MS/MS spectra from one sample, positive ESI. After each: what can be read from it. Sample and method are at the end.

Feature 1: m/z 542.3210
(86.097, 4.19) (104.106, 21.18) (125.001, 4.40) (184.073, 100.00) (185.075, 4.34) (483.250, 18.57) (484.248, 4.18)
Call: Best ion formula, uncertain: C26H50NNaO7P+. Class: Glycerophospholipids. RT = 6.8 min.
Annotated peaks: 86.097 C5H12N+; 104.106 C5H14NO+; 125.001 C2H6O4P+; 483.250 C23H41NaO7P+ loss of C3H9N

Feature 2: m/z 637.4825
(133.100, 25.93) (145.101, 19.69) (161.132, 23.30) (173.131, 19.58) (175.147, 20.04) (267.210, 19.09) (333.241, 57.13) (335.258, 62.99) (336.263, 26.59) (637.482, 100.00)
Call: Likely formula C41H64O5 ([M+H]+, ion C41H65O5+). Class: Glycerolipids. RT = 9.6 min.
Annotated peaks: 133.100 C10H13+; 145.101 C11H13+; 161.132 C12H17+; 175.147 C13H19+; 267.210 C20H27+; 333.241 C21H33O3+; 335.258 C21H35O3+; 637.482 C41H65O5+ (precursor)

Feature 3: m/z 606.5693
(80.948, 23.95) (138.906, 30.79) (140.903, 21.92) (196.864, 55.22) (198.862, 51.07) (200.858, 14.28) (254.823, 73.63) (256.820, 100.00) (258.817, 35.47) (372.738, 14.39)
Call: Likely inorganic or metal-containing ion. RT = 0.3 min

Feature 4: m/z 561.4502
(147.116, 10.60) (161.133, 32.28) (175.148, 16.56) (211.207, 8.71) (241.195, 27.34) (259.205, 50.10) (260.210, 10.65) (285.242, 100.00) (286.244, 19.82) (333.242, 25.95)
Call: Best ion formula, uncertain: C35H61O5+. RT = 10.1 min.
Annotated peaks: 147.116 C11H15+; 161.133 C12H17+; 175.148 C13H19+; 241.195 C18H25+; 259.205 C18H27O+; 285.242 C17H33O3+; 333.242 C21H33O3+

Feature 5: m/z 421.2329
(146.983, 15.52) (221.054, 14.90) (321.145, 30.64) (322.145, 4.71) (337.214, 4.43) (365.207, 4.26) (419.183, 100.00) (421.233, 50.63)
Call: Ion formula C18H39NaO7P+; adduct and structure open. This scan alone may not settle the call. RT = 7.3 min

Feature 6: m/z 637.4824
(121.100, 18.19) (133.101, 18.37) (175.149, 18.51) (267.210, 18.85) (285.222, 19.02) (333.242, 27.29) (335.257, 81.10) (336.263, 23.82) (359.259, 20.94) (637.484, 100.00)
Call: Likely formula C41H64O5 ([M+H]+, ion C41H65O5+). Class: Glycerolipids. RT = 10.1 min.
Annotated peaks: 121.100 C9H13+; 133.101 C10H13+; 267.210 C20H27+; 285.222 C20H29O+; 333.242 C21H33O3+; 335.257 C21H35O3+; 359.259 C23H35O3+; 637.484 C41H65O5+ (precursor)

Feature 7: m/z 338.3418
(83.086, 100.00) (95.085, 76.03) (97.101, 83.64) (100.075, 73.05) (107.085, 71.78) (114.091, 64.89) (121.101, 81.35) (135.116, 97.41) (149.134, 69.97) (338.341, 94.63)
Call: Likely formula C22H43NO ([M+H]+, ion C22H44NO+). Class: Fatty Acyls. RT = 9.7 min.
Annotated peaks: 83.086 C6H11+; 95.085 C7H11+; 97.101 C7H13+; 100.075 C5H10NO+; 107.085 C8H11+; 114.091 C6H12NO+; 121.101 C9H13+; 135.116 C10H15+; 338.341 C22H44NO+ (precursor)

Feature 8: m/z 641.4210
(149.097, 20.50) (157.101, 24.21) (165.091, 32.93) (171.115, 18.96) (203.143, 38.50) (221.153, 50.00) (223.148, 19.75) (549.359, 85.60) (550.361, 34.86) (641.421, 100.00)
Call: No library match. Formula: undetermined. By mass alone: 157.101 C12H13+, 149.097 C10H13O+. RT = 7.4 min

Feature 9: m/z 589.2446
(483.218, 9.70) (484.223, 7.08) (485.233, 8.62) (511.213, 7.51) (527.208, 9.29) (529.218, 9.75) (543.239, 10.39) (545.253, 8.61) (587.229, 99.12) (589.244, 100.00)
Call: Best ion formula, uncertain: C35H33N4O5+. RT = 8.9 min

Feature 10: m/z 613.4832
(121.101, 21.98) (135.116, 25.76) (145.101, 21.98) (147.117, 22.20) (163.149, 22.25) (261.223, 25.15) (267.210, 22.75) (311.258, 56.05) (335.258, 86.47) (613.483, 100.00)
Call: Likely formula C39H64O5 ([M+H]+, ion C39H65O5+). Class: Glycerolipids. RT = 10.3 min.
Annotated peaks: 121.101 C9H13+; 135.116 C10H15+; 145.101 C11H13+; 147.117 C11H15+; 267.210 C20H27+; 311.258 C19H35O3+; 335.258 C21H35O3+; 613.483 C39H65O5+ (precursor)

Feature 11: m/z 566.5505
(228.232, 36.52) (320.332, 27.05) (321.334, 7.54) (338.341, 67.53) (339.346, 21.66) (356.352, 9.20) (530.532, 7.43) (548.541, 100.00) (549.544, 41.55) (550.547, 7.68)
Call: A weak lead: Cer 36:1;O2, C36H71NO3, [M+H]+. RT = 11.9 min.
Annotated peaks: 228.232 C14H30NO+; 320.332 C22H42N+; 338.341 C22H44NO+; 356.352 C22H46NO2+; 548.541 C36H70NO2+ loss of H2O

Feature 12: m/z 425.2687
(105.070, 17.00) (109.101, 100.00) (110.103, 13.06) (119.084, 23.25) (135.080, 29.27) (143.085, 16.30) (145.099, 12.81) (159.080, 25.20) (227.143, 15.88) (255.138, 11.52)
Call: Tentatively Apo-10a(2)-fucoxanthinal, CC(C=CC=O)=CC=CC=C(C)C=CC=C(C)C(=O)CC12OC1(C)CC(O)CC2(C)C or a related isomer (C27H36O4, [M+H]+). Class: Prenol lipids. RT = 6.8 min.
Candidates for C27H36O4 [M+H]+, with the chance of each: Apo-10a(2)-fucoxanthinal, CC(C=CC=O)=CC=CC=C(C)C=CC=C(C)C(=O)CC12OC1(C)CC(O)CC2(C)C, p=0.40; CC(C=CC=O)=CC=CC=C(C)C=CC=C(C)C(=O)CC(=O)C1(C)CC(O)CC1(C)C (in silico), p=0.05; not listed, p=0.55
Annotated peaks: 105.070 C8H9+; 109.101 C8H13+; 135.080 C9H11O+; 143.085 C11H11+; 159.080 C11H11O+; 227.143 C16H19O+; 255.138 C17H19O2+

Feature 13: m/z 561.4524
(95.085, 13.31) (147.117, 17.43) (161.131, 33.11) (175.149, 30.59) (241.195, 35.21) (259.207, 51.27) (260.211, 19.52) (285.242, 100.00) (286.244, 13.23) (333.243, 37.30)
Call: Best ion formula, uncertain: C35H61O5+. RT = 9.5 min.
Annotated peaks: 95.085 C7H11+; 147.117 C11H15+; 161.131 C12H17+; 241.195 C18H25+; 285.242 C17H33O3+; 333.243 C21H33O3+

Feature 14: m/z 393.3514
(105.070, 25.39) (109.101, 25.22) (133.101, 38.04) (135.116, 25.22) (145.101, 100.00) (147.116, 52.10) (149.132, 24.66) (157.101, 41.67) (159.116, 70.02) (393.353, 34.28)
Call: Best ion formula, uncertain: C29H45+. RT = 9.4 min.
Annotated peaks: 105.070 C8H9+; 109.101 C8H13+; 133.101 C10H13+; 135.116 C10H15+; 145.101 C11H13+; 147.116 C11H15+; 149.132 C11H17+; 157.101 C12H13+; 159.116 C12H15+; 393.353 C29H45+ (precursor)

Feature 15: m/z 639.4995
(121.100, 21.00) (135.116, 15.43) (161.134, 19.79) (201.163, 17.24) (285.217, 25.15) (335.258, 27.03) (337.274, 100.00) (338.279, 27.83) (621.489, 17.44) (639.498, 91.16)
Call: Likely formula C41H66O5 ([M+H]+, ion C41H67O5+). Class: Glycerolipids. RT = 10.4 min.
Annotated peaks: 121.100 C9H13+; 135.116 C10H15+; 201.163 C15H21+; 335.258 C21H35O3+; 337.274 C21H37O3+; 621.489 C41H65O4+ loss of H2O; 639.498 C41H67O5+ (precursor)

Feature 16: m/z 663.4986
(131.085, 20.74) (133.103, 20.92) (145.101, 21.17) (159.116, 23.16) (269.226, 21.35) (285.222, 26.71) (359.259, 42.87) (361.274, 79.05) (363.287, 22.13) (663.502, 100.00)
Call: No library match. Formula: undetermined. By mass alone: 159.116 C12H15+, 145.101 C11H13+, 131.085 C10H11+. RT = 10.3 min

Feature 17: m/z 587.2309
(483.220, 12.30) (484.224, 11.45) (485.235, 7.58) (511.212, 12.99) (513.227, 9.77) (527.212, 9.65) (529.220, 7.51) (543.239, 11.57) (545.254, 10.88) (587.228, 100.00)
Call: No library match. Formula: undetermined. Losses from the precursor: CO2 to 543.239, C2H2O3 to 513.227. RT = 9.0 min

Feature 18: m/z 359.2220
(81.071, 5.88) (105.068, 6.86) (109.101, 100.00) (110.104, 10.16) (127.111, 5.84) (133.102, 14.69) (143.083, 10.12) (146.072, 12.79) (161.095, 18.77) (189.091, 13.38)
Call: Likely formula C22H30O4 ([M+H]+, ion C22H31O4+). RT = 5.8 min.
Annotated peaks: 109.101 C8H13+; 127.111 C8H15O+; 133.102 C10H13+; 146.072 C10H10O+•; 161.095 C11H13O+; 189.091 C12H13O2+

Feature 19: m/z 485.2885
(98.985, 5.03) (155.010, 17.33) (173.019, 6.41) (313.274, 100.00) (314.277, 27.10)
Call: Likely the lipid LPG 16:0 (C22H45O9P, [M+H]+). RT = 7.1 min.
Annotated peaks: 98.985 H4O4P+; 155.010 C3H8O5P+; 313.274 C19H37O3+

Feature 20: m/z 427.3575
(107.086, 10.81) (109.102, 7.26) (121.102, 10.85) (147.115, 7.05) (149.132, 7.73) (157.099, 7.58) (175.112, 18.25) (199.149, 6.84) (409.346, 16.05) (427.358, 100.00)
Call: Likely formula C29H46O2 ([M+H]+, ion C29H47O2+). Class: Steroids and steroid derivatives. RT = 9.6 min.
Candidates for C29H46O2 [M+H]+, with the chance of each: 7-Oxostigmasterol, CCC(C=CC(C)C1CCC2C3C(=O)C=C4CC(O)CCC4(C)C3CCC12C)C(C)C, p=0.22; CC(C)CCCC(C)C1C(O)CC2C3CC=C4C5(CC5)C(=O)CCC4(C)C3CCC21C, p=0.11; CC(C)CCCC(C)C1CC(O)C2C3CC=C4C5(CC5)C(=O)CCC4(C)C3CCC12C, p=0.08; not listed, p=0.59
Annotated peaks: 107.086 C8H11+; 109.102 C8H13+; 149.132 C11H17+; 175.112 C12H15O+; 409.346 C29H45O+ loss of H2O; 427.358 C29H47O2+ (precursor)

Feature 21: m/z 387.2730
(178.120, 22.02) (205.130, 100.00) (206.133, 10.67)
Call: Ion formula C20H36N4NaO2+; adduct and structure open. RT = 4.1 min.
Annotated peaks: 178.120 C9H17NNaO+; 205.130 C10H18N2NaO+

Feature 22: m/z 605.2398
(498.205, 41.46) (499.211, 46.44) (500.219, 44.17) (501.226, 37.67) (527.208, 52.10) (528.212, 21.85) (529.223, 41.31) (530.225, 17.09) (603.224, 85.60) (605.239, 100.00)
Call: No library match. Ranked ion formulas (unconfirmed): C35H33N4O6+ 0.10. RT = 8.5 min

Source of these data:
Source given for the study: food metagenome
Acquired on: maXis
Preparation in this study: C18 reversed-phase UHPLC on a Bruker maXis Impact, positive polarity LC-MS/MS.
Material: mixed sea vegetables, green
Setting: food
Method: maXis Impact C18 RP-UHPLC positive mode
Dataset: GFOP CMI workshop test data
Tags: CMI workshop
MassIVE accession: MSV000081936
